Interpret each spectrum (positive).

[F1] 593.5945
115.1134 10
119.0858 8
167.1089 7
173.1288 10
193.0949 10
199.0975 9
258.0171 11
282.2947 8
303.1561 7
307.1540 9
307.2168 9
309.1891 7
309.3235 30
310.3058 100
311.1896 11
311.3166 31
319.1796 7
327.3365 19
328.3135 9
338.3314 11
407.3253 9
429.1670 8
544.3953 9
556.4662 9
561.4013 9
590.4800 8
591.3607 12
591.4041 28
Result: Likely formula C38H76N2O2 ([M+H]+, ion C38H77N2O2+). Elutes at 529 s.

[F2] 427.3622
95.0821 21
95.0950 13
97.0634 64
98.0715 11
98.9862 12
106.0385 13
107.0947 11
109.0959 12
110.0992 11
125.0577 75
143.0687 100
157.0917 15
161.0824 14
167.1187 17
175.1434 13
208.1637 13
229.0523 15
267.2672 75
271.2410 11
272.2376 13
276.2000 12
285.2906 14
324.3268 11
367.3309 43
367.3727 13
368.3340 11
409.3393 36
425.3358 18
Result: By mass alone: 167.1187 C9H15N2O+. Tentative formulas, best first: C23H47N4O3+, score 0.12. Elutes at 495 s.

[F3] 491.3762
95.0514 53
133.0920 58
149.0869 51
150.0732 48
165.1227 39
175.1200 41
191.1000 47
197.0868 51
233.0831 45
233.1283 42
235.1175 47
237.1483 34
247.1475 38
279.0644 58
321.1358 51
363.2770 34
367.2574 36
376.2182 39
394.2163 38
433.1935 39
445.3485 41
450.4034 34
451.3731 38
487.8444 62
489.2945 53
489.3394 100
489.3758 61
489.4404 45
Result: Best ion formula, uncertain: C30H51O5+. A better scan would help confirm this. Much of the strong signal is not assigned to this ion. Elutes at 515 s.

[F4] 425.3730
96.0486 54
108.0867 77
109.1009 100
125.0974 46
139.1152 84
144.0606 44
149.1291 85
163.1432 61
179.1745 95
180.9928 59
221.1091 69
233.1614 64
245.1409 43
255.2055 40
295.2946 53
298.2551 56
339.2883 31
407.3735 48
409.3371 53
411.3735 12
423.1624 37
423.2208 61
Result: Best ion formula, uncertain: C30H49O+. A better scan would help confirm this. Elutes at 518 s.

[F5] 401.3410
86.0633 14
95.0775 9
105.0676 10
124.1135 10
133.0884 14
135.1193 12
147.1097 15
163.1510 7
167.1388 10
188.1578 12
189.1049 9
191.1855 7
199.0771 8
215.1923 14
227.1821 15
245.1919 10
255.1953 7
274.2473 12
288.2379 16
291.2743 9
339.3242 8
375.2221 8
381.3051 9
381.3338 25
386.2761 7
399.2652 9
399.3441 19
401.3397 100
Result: Best ion formula, uncertain: C27H45O2+. Much of the strong signal is not assigned to this ion. Elutes at 491 s.

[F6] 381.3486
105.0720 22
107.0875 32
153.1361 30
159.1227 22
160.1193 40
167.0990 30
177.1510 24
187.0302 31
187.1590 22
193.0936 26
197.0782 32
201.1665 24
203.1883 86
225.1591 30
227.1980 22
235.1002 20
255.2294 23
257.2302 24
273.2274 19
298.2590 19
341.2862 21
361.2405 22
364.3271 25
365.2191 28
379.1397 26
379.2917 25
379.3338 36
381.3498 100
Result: Best ion formula, uncertain: C28H45+. A better scan would help confirm this. Much of the strong signal is not assigned to this ion. Elutes at 493 s.

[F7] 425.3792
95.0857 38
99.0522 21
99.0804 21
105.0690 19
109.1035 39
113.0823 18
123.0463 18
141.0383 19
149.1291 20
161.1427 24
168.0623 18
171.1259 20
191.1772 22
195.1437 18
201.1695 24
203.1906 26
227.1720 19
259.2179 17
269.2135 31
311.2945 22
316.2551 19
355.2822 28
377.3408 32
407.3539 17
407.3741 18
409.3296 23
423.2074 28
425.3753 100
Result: The ion is C30H49O+. A better scan would help confirm this. Much of the strong signal is not assigned to this ion. Elutes at 526 s.

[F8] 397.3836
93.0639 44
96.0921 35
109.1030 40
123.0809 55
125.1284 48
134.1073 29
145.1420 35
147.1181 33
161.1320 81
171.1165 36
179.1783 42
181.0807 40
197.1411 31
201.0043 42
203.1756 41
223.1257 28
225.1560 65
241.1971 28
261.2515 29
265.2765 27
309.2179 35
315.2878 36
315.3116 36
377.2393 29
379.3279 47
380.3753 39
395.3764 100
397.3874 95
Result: By mass alone: 171.1165 C13H15+, 161.1320 C12H17+. Elutes at 502 s.

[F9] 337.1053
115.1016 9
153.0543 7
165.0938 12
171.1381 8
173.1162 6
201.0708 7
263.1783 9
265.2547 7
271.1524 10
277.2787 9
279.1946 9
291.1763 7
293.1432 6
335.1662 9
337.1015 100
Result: Best ion formula, uncertain: C18H18NaO5+. A better scan would help confirm this. Elutes at 499 s.

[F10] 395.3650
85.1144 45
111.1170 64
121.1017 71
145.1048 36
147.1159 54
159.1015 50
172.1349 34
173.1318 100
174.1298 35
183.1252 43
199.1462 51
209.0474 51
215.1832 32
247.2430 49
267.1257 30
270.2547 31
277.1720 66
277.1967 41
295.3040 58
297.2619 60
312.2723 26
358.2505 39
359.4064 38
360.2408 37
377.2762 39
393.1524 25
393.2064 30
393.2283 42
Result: Best ion formula, uncertain: C29H47+. A better scan would help confirm this. Much of the strong signal is not assigned to this ion. Elutes at 538 s.

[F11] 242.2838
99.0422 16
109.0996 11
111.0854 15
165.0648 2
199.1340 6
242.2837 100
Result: The ion is C16H36N+. Elutes at 493 s.

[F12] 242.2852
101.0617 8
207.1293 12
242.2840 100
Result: The ion is C16H36N+. A better scan would help confirm this. Elutes at 496 s.

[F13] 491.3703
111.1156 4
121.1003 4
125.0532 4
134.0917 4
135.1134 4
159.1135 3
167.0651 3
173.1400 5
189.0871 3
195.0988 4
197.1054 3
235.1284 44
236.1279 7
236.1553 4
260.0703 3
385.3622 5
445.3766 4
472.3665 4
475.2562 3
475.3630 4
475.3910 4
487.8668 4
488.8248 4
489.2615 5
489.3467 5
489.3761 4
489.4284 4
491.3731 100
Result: Best ion formula, uncertain: C28H52NaO5+. (p = 0.82). Elutes at 501 s.
Fragment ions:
  m/z 111.1156 C8H15+
  m/z 121.1003 C9H13+
  m/z 189.0871 C10H14NaO2+
  m/z 195.0988 C9H16NaO3+
  m/z 235.1284 C12H20NaO3+
  m/z 491.3731 C28H52NaO5+ (precursor)

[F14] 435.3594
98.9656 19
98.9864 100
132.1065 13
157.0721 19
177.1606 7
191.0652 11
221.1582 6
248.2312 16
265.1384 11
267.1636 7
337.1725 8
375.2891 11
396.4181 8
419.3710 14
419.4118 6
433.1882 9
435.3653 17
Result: Best ion formula, uncertain: C24H52O4P+. Much of the strong signal is not assigned to this ion. Elutes at 542 s.

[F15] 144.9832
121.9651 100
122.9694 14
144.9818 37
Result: Best ion formula, uncertain: C5H2N2NaS+. A better scan would help confirm this. Much of the strong signal is not assigned to this ion. Elutes at 530 s.

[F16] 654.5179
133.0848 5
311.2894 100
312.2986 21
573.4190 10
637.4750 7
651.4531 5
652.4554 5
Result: Best ion formula, uncertain: C34H72NO10+. A better scan would help confirm this. Much of the strong signal is not assigned to this ion. Elutes at 490 s.

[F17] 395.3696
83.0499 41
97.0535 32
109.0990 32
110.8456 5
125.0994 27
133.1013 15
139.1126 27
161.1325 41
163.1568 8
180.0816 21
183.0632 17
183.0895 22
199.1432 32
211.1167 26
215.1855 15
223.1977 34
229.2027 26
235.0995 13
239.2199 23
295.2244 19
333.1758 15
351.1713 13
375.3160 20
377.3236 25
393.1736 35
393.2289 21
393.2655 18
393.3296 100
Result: Best ion formula, uncertain: C29H47+. A better scan would help confirm this. Much of the strong signal is not assigned to this ion. Elutes at 529 s.

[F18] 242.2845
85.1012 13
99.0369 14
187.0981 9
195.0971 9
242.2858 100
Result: The ion is C16H36N+. Elutes at 499 s.

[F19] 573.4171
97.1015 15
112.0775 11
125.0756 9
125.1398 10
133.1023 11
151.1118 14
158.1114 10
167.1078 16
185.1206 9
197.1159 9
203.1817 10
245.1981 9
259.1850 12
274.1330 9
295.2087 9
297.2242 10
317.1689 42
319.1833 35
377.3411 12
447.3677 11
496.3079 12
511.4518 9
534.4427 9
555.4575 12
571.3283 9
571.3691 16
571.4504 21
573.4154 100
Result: Best ion formula, uncertain: C35H57O6+. A better scan would help confirm this. Elutes at 527 s.

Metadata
Source: Homo sapiens
Instrument: maXis
Preparation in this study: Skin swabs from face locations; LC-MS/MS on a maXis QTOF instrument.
Run details: treatment: Colgate facial cleanser; time: day 1, 8 hours after first use; material: facial skin swab
Dataset: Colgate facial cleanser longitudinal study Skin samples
Tags: Facial cleanser, skin, temporal
